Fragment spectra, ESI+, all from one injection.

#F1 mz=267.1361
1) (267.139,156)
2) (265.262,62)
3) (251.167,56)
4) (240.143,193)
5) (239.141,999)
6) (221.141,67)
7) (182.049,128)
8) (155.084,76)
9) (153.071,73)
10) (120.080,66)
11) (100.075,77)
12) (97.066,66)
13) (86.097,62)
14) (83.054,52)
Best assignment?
Losses from the precursor: CO to 239.141. By mass alone: 86.097 C5H12N+. Candidate ion formulas, none certain: C13H19N2O4+ (62% of fragment height). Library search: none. RT 3.0 min.

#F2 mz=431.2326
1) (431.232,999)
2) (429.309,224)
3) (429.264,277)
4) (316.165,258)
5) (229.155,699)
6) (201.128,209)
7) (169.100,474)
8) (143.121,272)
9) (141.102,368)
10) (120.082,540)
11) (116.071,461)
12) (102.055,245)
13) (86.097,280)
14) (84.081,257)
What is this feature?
Likely formula C22H30N4O5 ([M+H]+, ion C22H31N4O5+). Likely class: Polypeptides. A better scan would help confirm this. Estimated probability 0.84. RT 3.0 min.
Structure candidates for C22H30N4O5 [M+H]+, most likely first: CC(N)C(=O)N1CCCC1C(=O)NC(Cc1ccccc1)C(=O)N1CCCC1C(=O)O (in silico) 0.07; CC(NC(=O)C1CCCN1)C(=O)NC(Cc1ccccc1)C(=O)N1CCCC1C(=O)O (in silico) 0.03; something else 0.90
Fragment ions: 431.232: C22H31N4O5+ precursor; 316.165: C17H22N3O3+; 229.155: C11H21N2O3+; 201.128: C14H17O+; 169.100: C13H13+; 141.102: C7H13N2O+; 120.082: C8H10N+; 116.071: C5H10NO2+; 102.055: C4H8NO2+; 86.097: C5H12N+; 84.081: C5H10N+

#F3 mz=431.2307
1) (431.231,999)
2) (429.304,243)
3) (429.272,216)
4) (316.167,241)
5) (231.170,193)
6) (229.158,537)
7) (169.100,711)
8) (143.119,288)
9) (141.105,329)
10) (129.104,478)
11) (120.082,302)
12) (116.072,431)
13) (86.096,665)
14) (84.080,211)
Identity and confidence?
Likely formula C22H30N4O5 ([M+H]+, ion C22H31N4O5+). Likely class: Polypeptides. A better scan would help confirm this. Estimated probability 0.83. RT 3.0 min.
Structure candidates for C22H30N4O5 [M+H]+, most likely first: CC(N)C(=O)N1CCCC1C(=O)NC(Cc1ccccc1)C(=O)N1CCCC1C(=O)O (in silico) 0.07; CC(NC(=O)C1CCCN1)C(=O)NC(Cc1ccccc1)C(=O)N1CCCC1C(=O)O (in silico) 0.03; something else 0.90
Fragment ions: 431.231: C22H31N4O5+ precursor; 316.167: C17H22N3O3+; 231.170: C11H23N2O3+; 169.100: C8H13N2O2+; 143.119: C7H15N2O+; 129.104: C6H13N2O+; 120.082: C8H10N+; 116.072: C5H10NO2+; 86.096: C5H12N+; 84.080: C5H10N+

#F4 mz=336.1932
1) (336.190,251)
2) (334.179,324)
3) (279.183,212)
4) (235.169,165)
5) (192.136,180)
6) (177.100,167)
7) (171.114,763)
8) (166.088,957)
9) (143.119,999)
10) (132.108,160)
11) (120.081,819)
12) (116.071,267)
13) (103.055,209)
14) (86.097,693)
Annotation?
Best ion formula, uncertain: C17H26N3O4+. Estimated probability 0.58. RT 3.0 min.
Structure candidates for C17H25N3O4 [M+H]+, most likely first: Gly-Leu-Phe, CC(C)CC(NC(=O)CN)C(=O)NC(Cc1ccccc1)C(=O)O 0.31; Ala-Val-Phe, CC(N)C(=O)NC(C(=O)NC(Cc1ccccc1)C(=O)O)C(C)C 0.07; Leu-Gly-Phe, CC(C)CC(N)C(=O)NCC(=O)NC(Cc1ccccc1)C(=O)O 0.07; something else 0.55
Fragment ions: 336.190: C17H26N3O4+ precursor; 192.136: C7H18N3O3+; 171.114: C8H15N2O2+; 166.088: C9H12NO2+; 143.119: C7H15N2O+; 120.081: C8H10N+; 116.071: C5H10NO2+; 103.055: C8H7+; 86.097: C5H12N+

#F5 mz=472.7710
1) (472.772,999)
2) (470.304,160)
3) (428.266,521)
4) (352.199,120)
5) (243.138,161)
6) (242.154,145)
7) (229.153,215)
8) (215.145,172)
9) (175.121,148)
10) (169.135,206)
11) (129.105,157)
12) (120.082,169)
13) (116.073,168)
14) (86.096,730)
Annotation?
By mass alone: 116.073 C5H10NO2+, 86.096 C5H12N+. No formula scored well. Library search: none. RT 3.0 min.

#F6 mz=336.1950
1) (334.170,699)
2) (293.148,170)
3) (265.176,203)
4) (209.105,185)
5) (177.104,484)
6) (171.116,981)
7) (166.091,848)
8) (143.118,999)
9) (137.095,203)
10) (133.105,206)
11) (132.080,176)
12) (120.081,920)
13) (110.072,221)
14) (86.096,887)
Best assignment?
Best ion formula, uncertain: C17H26N3O4+. Estimated probability 0.58. RT 3.0 min.
Structure candidates for C17H25N3O4 [M+H]+, most likely first: Gly-Leu-Phe, CC(C)CC(NC(=O)CN)C(=O)NC(Cc1ccccc1)C(=O)O 0.31; Leu-Gly-Phe, CC(C)CC(N)C(=O)NCC(=O)NC(Cc1ccccc1)C(=O)O 0.07; Gly-Ile-Phe, CCC(C)C(NC(=O)CN)C(=O)NC(Cc1ccccc1)C(=O)O 0.04; Ile-Gly-Phe, CCC(C)C(N)C(=O)NCC(=O)NC(Cc1ccccc1)C(=O)O 0.03; something else 0.55
Fragment ions: 293.148: C15H21N2O4+; 177.104: C10H13N2O+; 171.116: C8H15N2O2+; 143.118: C7H15N2O+; 132.080: C9H10N+; 120.081: C8H10N+; 110.072: C5H8N3+; 86.096: C5H12N+

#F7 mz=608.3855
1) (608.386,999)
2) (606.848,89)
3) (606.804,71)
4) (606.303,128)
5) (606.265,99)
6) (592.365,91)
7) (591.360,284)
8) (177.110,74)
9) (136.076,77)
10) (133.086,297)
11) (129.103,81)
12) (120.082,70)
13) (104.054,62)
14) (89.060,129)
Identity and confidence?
Best ion formula, uncertain: C26H58NO14+. Estimated probability 0.75. RT 3.1 min.
Fragment ions: 608.386: C26H58NO14+ precursor; 591.360: C26H55O14+; 133.086: C6H13O3+; 89.060: C4H9O2+

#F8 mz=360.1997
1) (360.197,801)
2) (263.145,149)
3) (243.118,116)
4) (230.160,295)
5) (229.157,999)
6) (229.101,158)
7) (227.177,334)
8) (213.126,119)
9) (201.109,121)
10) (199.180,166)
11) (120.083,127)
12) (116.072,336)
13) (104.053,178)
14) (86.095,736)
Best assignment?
Likely formula C16H29N3O4S ([M+H]+, ion C16H30N3O4S+). Estimated probability 0.76. RT 3.1 min.
Structure candidates for C16H29N3O4S [M+H]+, most likely first: Met-Pro-Ile, CCC(C)C(NC(=O)C1CCCN1C(=O)C(N)CCSC)C(=O)O 0.15; Met-Pro-Leu, CSCCC(N)C(=O)N1CCCC1C(=O)NC(CC(C)C)C(=O)O 0.05; something else 0.80
Fragment ions: 360.197: C16H30N3O4S+ precursor; 263.145: C11H23N2O3S+; 243.118: C11H19N2O2S+; 229.157: C11H21N2O3+; 229.101: C10H17N2O2S+; 227.177: C12H23N2O2+; 199.180: C11H23N2O+; 120.083: C8H10N+; 116.072: C5H10NO2+; 104.053: C4H10NS+; 86.095: C5H12N+

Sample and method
Species: Mus musculus
Instrument: maXis
Preparation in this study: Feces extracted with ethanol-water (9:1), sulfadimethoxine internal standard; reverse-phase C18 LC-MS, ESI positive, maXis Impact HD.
Material: feces
Extract: ethanol-water (9:1)
Genotype: Cd8a knockout
Strain: C57Bl/6
Health: NASH, HCC, CD8KO
Method: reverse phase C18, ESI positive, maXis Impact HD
Treatment: high-fat diet
Antibiotics: none
Time: 11 months
Dataset: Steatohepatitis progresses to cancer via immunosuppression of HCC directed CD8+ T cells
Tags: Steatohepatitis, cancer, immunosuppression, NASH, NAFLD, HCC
